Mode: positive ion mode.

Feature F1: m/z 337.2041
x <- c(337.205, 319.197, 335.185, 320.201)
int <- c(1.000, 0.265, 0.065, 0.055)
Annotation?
Best ion formula, uncertain: C19H30ClN2O+. This scan alone may not settle the call. RT 430 s.

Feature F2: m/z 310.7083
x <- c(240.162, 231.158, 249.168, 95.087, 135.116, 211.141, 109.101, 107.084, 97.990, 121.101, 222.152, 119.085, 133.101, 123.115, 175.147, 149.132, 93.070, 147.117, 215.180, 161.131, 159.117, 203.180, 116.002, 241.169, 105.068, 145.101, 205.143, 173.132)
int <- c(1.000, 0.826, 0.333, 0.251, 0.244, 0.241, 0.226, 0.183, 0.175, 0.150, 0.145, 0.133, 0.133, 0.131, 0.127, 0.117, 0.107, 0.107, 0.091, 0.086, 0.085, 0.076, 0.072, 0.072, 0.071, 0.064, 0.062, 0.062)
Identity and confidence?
Low-mass fragments fit 109.101 C8H13+, 93.070 C7H9+. No confident formula. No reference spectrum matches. RT 463 s.

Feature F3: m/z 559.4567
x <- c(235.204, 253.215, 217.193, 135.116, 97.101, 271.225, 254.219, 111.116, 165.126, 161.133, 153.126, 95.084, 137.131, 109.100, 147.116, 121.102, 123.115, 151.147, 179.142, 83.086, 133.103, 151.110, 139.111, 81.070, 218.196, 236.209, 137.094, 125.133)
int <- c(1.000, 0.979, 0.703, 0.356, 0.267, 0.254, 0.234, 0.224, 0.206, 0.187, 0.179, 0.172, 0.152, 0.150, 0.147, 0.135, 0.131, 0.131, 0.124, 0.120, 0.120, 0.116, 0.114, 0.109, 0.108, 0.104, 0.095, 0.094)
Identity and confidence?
Best ion formula, uncertain: C32H63O7+. Confidence 0.53. RT 429 s.
Chance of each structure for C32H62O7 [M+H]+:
  O=C(O)CCCCCCCCC(O)CCCCCCOC(=O)CCCCCCCCC(O)CCCCCCO: 0.07
  O=C(O)CCCCCCCCC(CCCCCCO)OC(=O)CCCCCCCCC(O)CCCCCCO: 0.06
  something else: 0.87
Peak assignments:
  271.225 C16H31O3+
  253.215 C16H29O2+
  235.204 C16H27O+
  217.193 C16H25+
  179.142 C12H19O+
  165.126 C11H17O+
  153.126 C10H17O+
  151.147 C11H19+
  147.116 C11H15+
  139.111 C9H15O+
  137.131 C10H17+
  135.116 C10H15+
  125.133 C9H17+
  123.115 C9H15+
  121.102 C9H13+
  111.116 C8H15+
  109.100 C8H13+
  97.101 C7H13+
  95.084 C7H11+
  81.070 C6H9+

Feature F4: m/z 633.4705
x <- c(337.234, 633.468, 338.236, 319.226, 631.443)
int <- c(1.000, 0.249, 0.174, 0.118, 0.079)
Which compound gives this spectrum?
Ion C36H66NaO7+, likely [M+Na]+ of C36H66O7; structure open. Confidence 0.71. RT 489 s.
Chance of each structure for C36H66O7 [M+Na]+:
  CCCCCC=CCC(O)C(O)CCCCCCCC(=O)OC(CCCCCCCC(=O)O)C(O)CC=CCCCCC (in silico): 0.06
  CCCCCC=CCC(O)C(O)CCCCCCCC(=O)OC(CC=CCCCCC)C(O)CCCCCCCC(=O)O (in silico): 0.03
  CCCCCCC(O)CC=CCCCCCCC(O)C(=O)OC(CCCCCCC=CCC(O)CCCCCC)C(=O)O (in silico): 0.03
  something else: 0.88
Peak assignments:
  633.468 C36H66NaO7+ (precursor)
  319.226 C20H31O3+

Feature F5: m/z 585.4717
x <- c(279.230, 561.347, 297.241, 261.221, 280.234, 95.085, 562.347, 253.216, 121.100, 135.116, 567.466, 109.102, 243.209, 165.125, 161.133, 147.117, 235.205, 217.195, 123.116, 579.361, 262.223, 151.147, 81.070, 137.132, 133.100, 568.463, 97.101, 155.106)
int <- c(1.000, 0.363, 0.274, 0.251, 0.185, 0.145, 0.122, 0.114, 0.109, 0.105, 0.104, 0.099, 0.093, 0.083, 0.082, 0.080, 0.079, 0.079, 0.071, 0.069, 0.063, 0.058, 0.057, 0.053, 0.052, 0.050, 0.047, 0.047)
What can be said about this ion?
Best ion formula, uncertain: C34H65O7+. RT 465 s.
Peak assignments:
  297.241 C18H33O3+
  279.230 C18H31O2+
  261.221 C18H29O+
  253.216 C16H29O2+
  243.209 C18H27+
  235.205 C16H27O+
  217.195 C16H25+
  161.133 C12H17+
  155.106 C9H15O2+
  151.147 C11H19+
  147.117 C11H15+
  137.132 C10H17+
  135.116 C10H15+
  133.100 C10H13+
  123.116 C9H15+
  121.100 C9H13+
  109.102 C8H13+
  97.101 C7H13+
  95.085 C7H11+
  81.070 C6H9+

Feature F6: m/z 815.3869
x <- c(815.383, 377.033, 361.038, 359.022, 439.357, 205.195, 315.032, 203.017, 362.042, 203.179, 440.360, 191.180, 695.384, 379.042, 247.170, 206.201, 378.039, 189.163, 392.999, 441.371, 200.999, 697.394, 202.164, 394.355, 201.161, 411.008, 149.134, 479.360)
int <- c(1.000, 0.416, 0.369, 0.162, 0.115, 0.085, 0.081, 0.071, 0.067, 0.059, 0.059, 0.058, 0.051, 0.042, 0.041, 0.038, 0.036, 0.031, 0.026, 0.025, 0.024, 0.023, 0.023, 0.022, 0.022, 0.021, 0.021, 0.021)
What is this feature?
Ion C41H60NaO15+, likely [M+Na]+ of C41H60O15; structure open. Confidence 0.74. RT 396 s.
Chance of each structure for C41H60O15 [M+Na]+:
  Betavulgaroside II, CC1(C)CCC2(C(=O)O)CCC3(C)C(=CCC4C5(C)CCC(OC6OC(C(=O)O)C7OC(O)(C(=O)O)C(OCC(=O)O)OC7C6O)C(C)(C)C5CCC43C)C2C1: 0.18
  CC1(C)CCC2(C(=O)O)C=CC3(C)C(=CCC4C5(C)CCC(OC6OC(C(=O)O)C(O)C(OC(OCC(=O)O)C(O)C(=O)O)C6O)C(C)(C)C5CCC43C)C2C1 (in silico): 0.03
  something else: 0.79
Peak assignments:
  815.383 C41H60NaO15+ (precursor)
  439.357 C30H47O2+
  247.170 C16H23O2+
  205.195 C15H25+
  203.179 C15H23+
  200.999 C5H6NaO7+
  191.180 C14H23+
  189.163 C14H21+

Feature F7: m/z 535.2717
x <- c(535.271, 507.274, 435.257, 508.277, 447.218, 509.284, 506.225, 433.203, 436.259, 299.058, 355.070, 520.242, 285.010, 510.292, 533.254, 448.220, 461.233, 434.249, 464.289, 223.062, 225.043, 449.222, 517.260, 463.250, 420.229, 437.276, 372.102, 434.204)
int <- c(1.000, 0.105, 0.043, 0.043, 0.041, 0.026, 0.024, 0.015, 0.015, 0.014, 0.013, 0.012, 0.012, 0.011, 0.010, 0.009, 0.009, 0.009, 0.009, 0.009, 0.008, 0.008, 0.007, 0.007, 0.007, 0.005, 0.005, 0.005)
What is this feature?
Likely siloxane background ion. This scan alone may not settle the call. Confidence 0.81. RT 529 s.

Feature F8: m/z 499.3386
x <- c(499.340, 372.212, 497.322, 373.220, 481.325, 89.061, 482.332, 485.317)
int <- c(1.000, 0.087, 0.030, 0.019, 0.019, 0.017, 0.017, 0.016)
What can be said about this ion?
Losses from the precursor: H2O to 481.325. Ranked ion formulas (unconfirmed): C26H47N2O7+ 0.27. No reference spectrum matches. RT 507 s.

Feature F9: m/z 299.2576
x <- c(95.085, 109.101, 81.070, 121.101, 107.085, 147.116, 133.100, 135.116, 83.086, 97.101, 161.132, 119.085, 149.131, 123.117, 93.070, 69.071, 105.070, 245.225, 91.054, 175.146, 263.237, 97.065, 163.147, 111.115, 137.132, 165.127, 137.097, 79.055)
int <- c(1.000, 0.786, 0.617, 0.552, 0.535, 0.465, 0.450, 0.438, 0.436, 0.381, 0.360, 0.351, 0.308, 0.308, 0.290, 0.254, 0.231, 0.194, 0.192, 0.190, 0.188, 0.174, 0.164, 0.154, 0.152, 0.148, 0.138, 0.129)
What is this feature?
A weak lead: FA 18:1;O, C18H34O3, [M+H]+. Confidence 0.51. RT 426 s.
Peak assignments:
  263.237 C18H31O+ (loss of 2 H2O)
  245.225 C18H29+ (loss of 3 H2O)
  163.147 C12H19+ (loss of C6H16O3)
  161.132 C12H17+ (loss of C6H18O3)
  149.131 C11H17+ (loss of C7H18O3)
  147.116 C11H15+ (loss of C7H20O3)
  137.132 C10H17+ (loss of C8H18O3)
  135.116 C10H15+ (loss of C8H20O3)
  133.100 C10H13+ (loss of C8H22O3)
  123.117 C9H15+ (loss of C9H20O3)
  121.101 C9H13+ (loss of C9H22O3)
  119.085 C9H11+ (loss of C9H24O3)
  111.115 C8H15+ (loss of C10H20O3)
  109.101 C8H13+ (loss of C10H22O3)
  107.085 C8H11+ (loss of C10H24O3)
  105.070 C8H9+ (loss of C10H26O3)
  97.101 C7H13+
  97.065 C6H9O+
  95.085 C7H11+
  93.070 C7H9+
  91.054 C7H7+
  81.070 C6H9+
  79.055 C6H7+

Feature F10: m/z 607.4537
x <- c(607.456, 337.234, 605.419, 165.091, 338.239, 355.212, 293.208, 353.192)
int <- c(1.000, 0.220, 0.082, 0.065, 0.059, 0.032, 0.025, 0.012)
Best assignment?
Best ion formula, uncertain: C34H64NaO7+. RT 466 s.
Peak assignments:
  607.456 C34H64NaO7+ (precursor)
  355.212 C19H31O6+
  353.192 C17H30NaO6+
  165.091 C10H13O2+

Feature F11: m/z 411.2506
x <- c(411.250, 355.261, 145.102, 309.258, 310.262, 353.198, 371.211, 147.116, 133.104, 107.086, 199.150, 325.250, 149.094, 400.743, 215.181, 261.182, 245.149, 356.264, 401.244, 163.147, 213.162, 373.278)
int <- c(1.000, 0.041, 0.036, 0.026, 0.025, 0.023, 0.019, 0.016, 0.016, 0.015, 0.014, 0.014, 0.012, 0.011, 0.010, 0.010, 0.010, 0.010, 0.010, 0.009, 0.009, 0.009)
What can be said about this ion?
Best ion formula, uncertain: C24H36NaO4+. This scan alone may not settle the call. RT 376 s.

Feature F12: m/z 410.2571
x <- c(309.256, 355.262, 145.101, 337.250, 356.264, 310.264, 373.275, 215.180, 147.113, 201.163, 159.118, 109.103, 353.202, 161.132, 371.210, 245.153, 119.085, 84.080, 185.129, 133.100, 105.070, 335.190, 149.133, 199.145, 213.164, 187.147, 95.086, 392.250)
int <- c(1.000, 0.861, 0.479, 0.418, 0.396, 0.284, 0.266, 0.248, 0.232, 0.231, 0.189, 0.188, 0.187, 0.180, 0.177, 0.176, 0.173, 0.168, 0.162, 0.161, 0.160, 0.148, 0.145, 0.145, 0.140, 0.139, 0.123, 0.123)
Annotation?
Low-mass fragments fit 161.132 C12H17+, 145.101 C11H13+, 133.100 C10H13+, 119.085 C9H11+, 105.070 C8H9+, 95.086 C7H11+, 84.080 C5H10N+. Commonly read as 84.080 (lysine or pipecolate immonium), though other structures fit. No confident formula. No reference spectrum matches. RT 374 s.

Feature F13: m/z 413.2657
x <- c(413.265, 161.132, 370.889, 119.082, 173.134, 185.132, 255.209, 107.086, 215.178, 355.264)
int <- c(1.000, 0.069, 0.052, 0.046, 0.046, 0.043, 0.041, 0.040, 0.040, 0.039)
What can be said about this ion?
Ion C24H38NaO4+, likely [M+Na]+ of C24H38O4; structure open. Class: Steroids and steroid derivatives. Confidence 0.82. RT 360 s.
Chance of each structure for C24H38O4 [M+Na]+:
  Apocholic acid, CC(CCC(=O)O)C1CCC2=C3CCC4CC(O)CCC4(C)C3CC(O)C21C: 0.41
  3alpha,7beta-Dihydroxy-5beta-chol-22-en-24-oic Acid, CC(C=CC(=O)O)C1CCC2C3C(O)CC4CC(O)CCC4(C)C3CCC12C: 0.05
  3alpha,12alpha-Dihydroxy-5beta-chol-22-en-24-oic Acid, CC(C=CC(=O)O)C1CCC2C3CCC4CC(O)CCC4(C)C3CC(O)C12C: 0.03
  something else: 0.51
Peak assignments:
  413.265 C24H38NaO4+ (precursor)
  355.264 C24H35O2+ (loss of H3NaO2)
  185.132 C14H17+
  161.132 C12H17+
  107.086 C8H11+

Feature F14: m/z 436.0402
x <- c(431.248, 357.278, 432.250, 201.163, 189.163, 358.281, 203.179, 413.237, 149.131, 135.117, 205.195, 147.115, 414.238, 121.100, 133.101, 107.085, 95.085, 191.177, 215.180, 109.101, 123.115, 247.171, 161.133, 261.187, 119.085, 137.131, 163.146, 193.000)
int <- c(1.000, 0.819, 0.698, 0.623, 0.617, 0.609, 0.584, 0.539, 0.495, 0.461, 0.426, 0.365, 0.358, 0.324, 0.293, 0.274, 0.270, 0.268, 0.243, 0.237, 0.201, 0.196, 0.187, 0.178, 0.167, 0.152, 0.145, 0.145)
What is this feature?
Low-mass fragments fit 135.117 C10H15+, 133.101 C10H13+, 121.100 C9H13+, 119.085 C9H11+, 109.101 C8H13+, 107.085 C8H11+, 95.085 C7H11+. No confident formula. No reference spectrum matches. RT 390 s.

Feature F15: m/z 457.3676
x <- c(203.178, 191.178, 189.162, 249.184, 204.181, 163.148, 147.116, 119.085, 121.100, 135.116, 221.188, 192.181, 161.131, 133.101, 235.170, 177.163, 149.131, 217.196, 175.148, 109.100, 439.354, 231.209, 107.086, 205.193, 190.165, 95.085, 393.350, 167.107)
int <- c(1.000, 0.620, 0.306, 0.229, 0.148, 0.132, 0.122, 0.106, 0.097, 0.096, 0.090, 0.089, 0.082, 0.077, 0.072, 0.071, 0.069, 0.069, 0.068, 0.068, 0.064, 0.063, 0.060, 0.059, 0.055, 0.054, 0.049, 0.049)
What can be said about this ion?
Tentatively Oleanolic acid, CC1(C)CCC2(C(=O)O)CCC3(C)C(=CCC4C5(C)CCC(O)C(C)(C)C5CCC43C)C2C1 or a related isomer (C30H48O3, [M+H]+). Class: Prenol lipids. Confidence 0.69. RT 486 s.
Chance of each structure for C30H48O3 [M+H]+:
  Oleanolic acid, CC1(C)CCC2(C(=O)O)CCC3(C)C(=CCC4C5(C)CCC(O)C(C)(C)C5CCC43C)C2C1: 0.21
  Ursolic acid, CC1CCC2(C(=O)O)CCC3(C)C(=CCC4C5(C)CCC(O)C(C)(C)C5CCC43C)C2C1C: 0.12
  Katonic acid, CC1(C(=O)O)CCC2(C)CCC3(C)C(=CCC4C5(C)CCC(O)C(C)(C)C5CCC43C)C2C1: 0.07
  Ursolic acid (Malol), CC1CC(C(=O)O)C2CCC3(C)C(=CCC4C5(C)CCC(O)C(C)(C)C5CCC43C)C2C1C: 0.05
  Oleanolic Acid (Caryophyllin), CC1(C)CC(C(=O)O)C2CCC3(C)C(=CCC4C5(C)CCC(O)C(C)(C)C5CCC43C)C2C1: 0.05
  something else: 0.50
Peak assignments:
  439.354 C30H47O2+ (loss of H2O)
  393.350 C29H45+ (loss of CH2O2 + H2O)
  249.184 C16H25O2+
  235.170 C15H23O2+
  231.209 C17H27+
  221.188 C15H25O+
  217.196 C16H25+
  203.178 C15H23+
  191.178 C14H23+
  189.162 C14H21+
  177.163 C13H21+
  175.148 C13H19+
  167.107 C10H15O2+
  163.148 C12H19+
  161.131 C12H17+
  149.131 C11H17+
  147.116 C11H15+
  135.116 C10H15+
  133.101 C10H13+
  121.100 C9H13+
  119.085 C9H11+
  109.100 C8H13+
  107.086 C8H11+
  95.085 C7H11+

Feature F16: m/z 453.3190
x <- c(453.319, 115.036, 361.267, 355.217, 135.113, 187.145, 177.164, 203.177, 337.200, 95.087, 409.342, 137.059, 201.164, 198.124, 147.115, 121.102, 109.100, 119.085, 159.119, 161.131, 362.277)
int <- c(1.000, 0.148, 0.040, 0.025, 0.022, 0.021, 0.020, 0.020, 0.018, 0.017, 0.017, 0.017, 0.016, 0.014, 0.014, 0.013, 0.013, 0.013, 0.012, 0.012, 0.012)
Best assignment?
Ion C24H46NaO6+, likely [M+Na]+ of C24H46O6; structure open. This scan alone may not settle the call. Confidence 0.87. RT 435 s.
Peak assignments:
  453.319 C24H46NaO6+ (precursor)
  201.164 C15H21+
  177.164 C13H21+
  161.131 C12H17+
  137.059 C8H9O2+
  119.085 C9H11+
  115.036 C3H8NaO3+
  109.100 C8H13+

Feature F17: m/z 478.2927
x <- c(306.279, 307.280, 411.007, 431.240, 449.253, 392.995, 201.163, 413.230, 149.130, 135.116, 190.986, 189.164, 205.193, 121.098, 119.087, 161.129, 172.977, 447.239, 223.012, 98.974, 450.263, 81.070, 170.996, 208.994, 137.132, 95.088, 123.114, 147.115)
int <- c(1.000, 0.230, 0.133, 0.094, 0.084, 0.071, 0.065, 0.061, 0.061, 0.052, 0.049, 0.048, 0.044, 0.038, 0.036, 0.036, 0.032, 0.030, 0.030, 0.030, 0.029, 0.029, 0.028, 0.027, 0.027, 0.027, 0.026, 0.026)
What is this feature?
Tentatively GP-NAE 18:2, CCCCCC=CCC=CCCCCCCCC(=O)NCCOP(=O)(O)OCC(O)CO or a related isomer (C23H44NO7P, [M+H]+). Class: Glycerophospholipids. Confidence 0.50. RT 397 s.
Chance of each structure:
  GP-NAE 18:2, CCCCCC=CCC=CCCCCCCCC(=O)NCCOP(=O)(O)OCC(O)CO as [M+H]+: 0.40
  CCCCCC=CCC=CCCCCCCCC(=O)C(CN)OP(=O)(O)OCC(O)CO as [M+H]+: 0.09
  CCCCCC=CCC=CCC=CCCCCC(=O)OCC(O)COP(=O)(O)OCC as [M+NH4]+: 0.09
  CCC=CCC=CCC=CCCCCCCCC(=O)OCC(O)COP(=O)(O)OCC as [M+NH4]+: 0.07
  something else: 0.35
Peak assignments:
  306.279 C20H36NO+ (loss of C3H9O6P)
  205.193 C15H25+
  201.163 C15H21+
  189.164 C14H21+
  135.116 C10H15+

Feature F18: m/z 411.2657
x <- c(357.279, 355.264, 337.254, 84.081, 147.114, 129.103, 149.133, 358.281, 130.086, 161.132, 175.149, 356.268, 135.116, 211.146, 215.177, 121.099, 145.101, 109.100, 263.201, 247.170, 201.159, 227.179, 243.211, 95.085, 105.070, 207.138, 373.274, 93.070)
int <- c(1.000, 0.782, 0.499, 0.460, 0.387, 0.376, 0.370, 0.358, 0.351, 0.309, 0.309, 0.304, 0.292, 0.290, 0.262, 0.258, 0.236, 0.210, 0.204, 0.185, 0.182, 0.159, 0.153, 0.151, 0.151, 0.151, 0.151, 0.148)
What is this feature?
Low-mass fragments fit 161.132 C12H17+, 149.133 C11H17+, 145.101 C11H13+, 135.116 C10H15+, 129.103 C6H13N2O+, 109.100 C8H13+, 105.070 C8H9+, 95.085 C7H11+, 93.070 C7H9+, 84.081 C5H10N+. Commonly read as 84.081 (lysine or pipecolate immonium), though other structures fit. No confident formula. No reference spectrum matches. RT 392 s.

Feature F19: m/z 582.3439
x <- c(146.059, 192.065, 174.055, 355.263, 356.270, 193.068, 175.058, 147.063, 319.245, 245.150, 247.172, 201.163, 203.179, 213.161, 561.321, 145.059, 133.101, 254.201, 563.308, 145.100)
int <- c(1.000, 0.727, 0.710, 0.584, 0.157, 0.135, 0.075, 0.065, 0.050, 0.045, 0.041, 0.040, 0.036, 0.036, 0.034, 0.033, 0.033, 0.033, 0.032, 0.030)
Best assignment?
Ion C34H48NO7+, likely [M+H]+ of C34H47NO7; structure open. This scan alone may not settle the call. Confidence 0.78. RT 397 s.
Chance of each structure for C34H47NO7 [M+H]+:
  CC(CCC(=O)O)C1CCC2C3C(O)CC4CC(OC(=O)CC5C(=O)Nc6ccccc65)CCC4(C)C3CC(O)C12C (in silico): 0.16
  something else: 0.84
Peak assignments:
  356.270 C24H36O2+•
  355.263 C24H35O2+
  319.245 C17H35O5+
  201.163 C15H21+
  192.065 C10H10NO3+
  174.055 C10H8NO2+
  146.059 C9H8NO+

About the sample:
Organism: Mus musculus
MS platform: maXis
Preparation in this study: C18 reversed-phase UHPLC on a Bruker maXis Impact, positive polarity LC-MS/MS.
Study design: Mouse samples analysed by C18 reversed-phase LC-MS/MS in 96-well plate format as part of a SEED project.
Sample: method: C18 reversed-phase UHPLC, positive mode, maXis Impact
Title: SEED - select analysis files
Accession: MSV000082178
